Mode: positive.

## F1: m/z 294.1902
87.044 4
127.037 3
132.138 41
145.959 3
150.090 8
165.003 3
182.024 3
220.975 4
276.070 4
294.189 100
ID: Formula candidates: C13H28NO6+ (49% of fragment height). Mass differences fit C6H10O5 to 132.138. By mass alone: 132.138 C7H18NO+, 87.044 C4H7O2+. Elutes at 0.3 min.

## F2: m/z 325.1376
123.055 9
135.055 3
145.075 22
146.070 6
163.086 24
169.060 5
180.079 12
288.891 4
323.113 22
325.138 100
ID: Mass differences fit C6H10O5 to 163.086, C6H12O6 to 145.075. Elutes at 0.9 min.

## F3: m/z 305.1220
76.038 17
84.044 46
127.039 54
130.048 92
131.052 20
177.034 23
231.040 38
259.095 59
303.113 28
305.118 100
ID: By mass alone: 84.044 C4H6NO+, 76.038 C2H6NO2+. Elutes at 0.4 min.

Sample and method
Organism or sample type: Citrus sinensis
Acquired on: maXis 4G
Preparation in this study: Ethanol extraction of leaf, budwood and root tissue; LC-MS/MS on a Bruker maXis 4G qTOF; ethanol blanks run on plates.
Sample: strain: Temple scion; extract: ethanol; disease rating: 3; material: Budwood; setting: orchard grove; genotype: rootstock Cleopatra Mandarin
Study: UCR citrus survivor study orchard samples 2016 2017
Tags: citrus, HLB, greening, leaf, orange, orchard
